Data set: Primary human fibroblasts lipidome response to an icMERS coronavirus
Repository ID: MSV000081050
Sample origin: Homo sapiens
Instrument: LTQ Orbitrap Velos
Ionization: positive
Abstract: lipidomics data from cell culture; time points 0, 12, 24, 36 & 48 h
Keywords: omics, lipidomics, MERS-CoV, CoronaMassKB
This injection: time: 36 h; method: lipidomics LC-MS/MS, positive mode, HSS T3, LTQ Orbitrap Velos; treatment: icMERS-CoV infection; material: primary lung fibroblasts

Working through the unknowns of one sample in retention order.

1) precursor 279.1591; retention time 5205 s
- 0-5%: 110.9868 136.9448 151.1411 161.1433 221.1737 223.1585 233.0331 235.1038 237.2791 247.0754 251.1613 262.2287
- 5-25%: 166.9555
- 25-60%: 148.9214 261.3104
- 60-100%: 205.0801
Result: Composition C16H23O4+; not identified further. A better scan would help confirm this. Much of the strong signal is not assigned to this ion.

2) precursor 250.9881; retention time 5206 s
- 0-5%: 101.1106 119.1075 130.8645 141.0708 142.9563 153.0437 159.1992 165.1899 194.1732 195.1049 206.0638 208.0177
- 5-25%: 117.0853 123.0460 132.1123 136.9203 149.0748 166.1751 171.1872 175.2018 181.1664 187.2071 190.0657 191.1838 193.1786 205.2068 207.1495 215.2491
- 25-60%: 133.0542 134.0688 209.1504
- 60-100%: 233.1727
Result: Reads as inorganic or metal-containing ion. A better scan would help confirm this. Estimated probability 0.78.

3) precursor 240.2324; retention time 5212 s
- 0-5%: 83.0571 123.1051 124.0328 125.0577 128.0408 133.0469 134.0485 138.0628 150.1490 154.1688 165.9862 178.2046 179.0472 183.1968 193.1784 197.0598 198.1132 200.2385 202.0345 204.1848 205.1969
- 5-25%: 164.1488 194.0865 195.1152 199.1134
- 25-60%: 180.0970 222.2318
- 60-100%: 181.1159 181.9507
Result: Best ion formula, uncertain: C15H30NO+. A better scan would help confirm this. Much of the strong signal is not assigned to this ion.

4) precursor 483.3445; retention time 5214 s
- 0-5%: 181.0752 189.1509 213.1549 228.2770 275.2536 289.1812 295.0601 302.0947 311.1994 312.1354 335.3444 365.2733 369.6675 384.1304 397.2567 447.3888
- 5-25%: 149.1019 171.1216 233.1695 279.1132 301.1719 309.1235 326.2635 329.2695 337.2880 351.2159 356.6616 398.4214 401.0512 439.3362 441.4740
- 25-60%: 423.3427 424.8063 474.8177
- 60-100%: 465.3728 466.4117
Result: Best ion formula, uncertain: C29H48NaO4+. A better scan would help confirm this. Much of the strong signal is not assigned to this ion.

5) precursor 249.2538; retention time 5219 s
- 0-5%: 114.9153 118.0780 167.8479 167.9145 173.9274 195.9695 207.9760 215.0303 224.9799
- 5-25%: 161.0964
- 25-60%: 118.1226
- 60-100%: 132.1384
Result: Low-mass fragments fit 132.1384 C7H18NO+, 118.1226 C6H16NO+. No confident formula. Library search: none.

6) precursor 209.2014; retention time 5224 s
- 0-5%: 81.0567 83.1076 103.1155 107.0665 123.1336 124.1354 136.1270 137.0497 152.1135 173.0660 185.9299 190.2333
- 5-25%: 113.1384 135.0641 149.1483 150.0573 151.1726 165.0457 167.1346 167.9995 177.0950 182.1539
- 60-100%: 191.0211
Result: Composition C13H25N2+; not identified further. A better scan would help confirm this. Much of the strong signal is not assigned to this ion.

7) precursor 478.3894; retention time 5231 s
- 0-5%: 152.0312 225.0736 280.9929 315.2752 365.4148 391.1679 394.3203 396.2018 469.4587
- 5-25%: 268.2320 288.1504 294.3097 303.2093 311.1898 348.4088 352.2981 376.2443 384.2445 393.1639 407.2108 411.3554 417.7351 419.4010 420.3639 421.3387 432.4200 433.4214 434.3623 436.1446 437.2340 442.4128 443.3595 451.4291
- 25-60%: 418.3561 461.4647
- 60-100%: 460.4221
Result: Best ion formula, uncertain: C29H52NO4+. A better scan would help confirm this. Much of the strong signal is not assigned to this ion.

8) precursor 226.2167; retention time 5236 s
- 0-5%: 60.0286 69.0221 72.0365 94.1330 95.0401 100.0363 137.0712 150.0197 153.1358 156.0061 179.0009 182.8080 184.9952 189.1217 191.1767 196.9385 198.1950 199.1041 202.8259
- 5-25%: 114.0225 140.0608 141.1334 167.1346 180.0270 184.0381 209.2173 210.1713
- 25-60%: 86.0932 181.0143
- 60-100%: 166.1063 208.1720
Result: Best ion formula, uncertain: C14H28NO+. This ion alone may not settle the call. Much of the strong signal is not assigned to this ion.

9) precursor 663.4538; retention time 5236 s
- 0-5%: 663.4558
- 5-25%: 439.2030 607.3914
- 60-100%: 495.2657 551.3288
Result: [M+H]+ of C42H63O4P, probably Tris(2,4-di-tert-butylphenyl)phosphate, CC(C)(C)c1ccc(OP(=O)(Oc2ccc(C(C)(C)C)cc2C(C)(C)C)Oc2ccc(C(C)(C)C)cc2C(C)(C)C)c(C(C)(C)C)c1. Estimated probability 0.80.
Annotated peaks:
- 663.4558: C42H64O4P+ (precursor)
- 607.3914: C38H56O4P+ loss of C4H8
- 551.3288: C34H48O4P+
- 495.2657: C30H40O4P+
- 439.2030: C26H32O4P+
Chance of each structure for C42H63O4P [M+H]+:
- Tris(2,4-di-tert-butylphenyl)phosphate, CC(C)(C)c1ccc(OP(=O)(Oc2ccc(C(C)(C)C)cc2C(C)(C)C)Oc2ccc(C(C)(C)C)cc2C(C)(C)C)c(C(C)(C)C)c1 (0.80)
- tris(3,5-ditert-butylphenyl) phosphate, CC(C)(C)c1cc(OP(=O)(Oc2cc(C(C)(C)C)cc(C(C)(C)C)c2)Oc2cc(C(C)(C)C)cc(C(C)(C)C)c2)cc(C(C)(C)C)c1 (0.04)
- not listed (0.16)

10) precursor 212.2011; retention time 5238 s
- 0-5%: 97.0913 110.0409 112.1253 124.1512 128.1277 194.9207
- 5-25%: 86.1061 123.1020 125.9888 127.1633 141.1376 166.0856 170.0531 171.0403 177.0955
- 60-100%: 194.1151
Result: Best ion formula, uncertain: C13H26NO+. A better scan would help confirm this. Much of the strong signal is not assigned to this ion.

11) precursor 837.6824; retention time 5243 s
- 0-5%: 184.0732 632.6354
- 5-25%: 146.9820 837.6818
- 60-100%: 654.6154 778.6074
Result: Likely the lipid SM 42:1;O2 (C47H95N2O6P, [M+Na]+). Estimated probability 0.80.
Annotated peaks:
- 837.6818: C47H95N2NaO6P+ (precursor)
- 778.6074: C44H86NNaO6P+ loss of C3H9N
- 146.9820: C2H5NaO4P+

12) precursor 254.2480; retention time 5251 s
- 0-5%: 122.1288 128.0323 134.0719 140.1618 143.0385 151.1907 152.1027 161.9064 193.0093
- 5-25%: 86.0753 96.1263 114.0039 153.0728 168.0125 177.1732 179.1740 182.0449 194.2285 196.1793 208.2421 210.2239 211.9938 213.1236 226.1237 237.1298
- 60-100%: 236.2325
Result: Best ion formula, uncertain: C16H32NO+. Much of the strong signal is not assigned to this ion.

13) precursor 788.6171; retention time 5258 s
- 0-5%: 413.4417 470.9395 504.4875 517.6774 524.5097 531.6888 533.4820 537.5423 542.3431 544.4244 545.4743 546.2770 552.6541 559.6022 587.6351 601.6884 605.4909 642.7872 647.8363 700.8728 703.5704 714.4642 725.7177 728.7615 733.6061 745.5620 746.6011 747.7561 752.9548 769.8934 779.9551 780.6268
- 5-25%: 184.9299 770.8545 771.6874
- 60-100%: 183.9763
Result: Best ion formula, uncertain: C44H87NO8P+. Class: Glycerophospholipids. Estimated probability 0.58.

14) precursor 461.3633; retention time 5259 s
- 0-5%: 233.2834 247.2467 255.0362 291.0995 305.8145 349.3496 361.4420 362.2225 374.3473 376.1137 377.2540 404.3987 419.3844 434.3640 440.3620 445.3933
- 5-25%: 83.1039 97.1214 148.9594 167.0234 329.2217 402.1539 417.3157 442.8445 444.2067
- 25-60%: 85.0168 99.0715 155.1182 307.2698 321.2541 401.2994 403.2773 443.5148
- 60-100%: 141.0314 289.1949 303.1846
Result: Best ion formula, uncertain: C29H49O4+. A better scan would help confirm this. Much of the strong signal is not assigned to this ion.

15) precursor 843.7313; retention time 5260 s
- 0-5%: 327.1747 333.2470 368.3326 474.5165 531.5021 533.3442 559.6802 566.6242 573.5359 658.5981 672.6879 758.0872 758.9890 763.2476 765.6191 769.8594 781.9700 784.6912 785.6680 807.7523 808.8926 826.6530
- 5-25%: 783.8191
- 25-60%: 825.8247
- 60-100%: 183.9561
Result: Best ion formula, uncertain: C49H100N2O6P+. A better scan would help confirm this.

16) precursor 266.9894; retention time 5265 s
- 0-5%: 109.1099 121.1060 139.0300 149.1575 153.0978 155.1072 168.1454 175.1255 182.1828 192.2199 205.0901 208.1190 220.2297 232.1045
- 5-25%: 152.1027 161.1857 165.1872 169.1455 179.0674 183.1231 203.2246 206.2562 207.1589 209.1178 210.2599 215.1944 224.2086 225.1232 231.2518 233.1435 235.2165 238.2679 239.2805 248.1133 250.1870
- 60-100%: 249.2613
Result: Reads as inorganic or metal-containing ion. A better scan would help confirm this. Estimated probability 0.78.
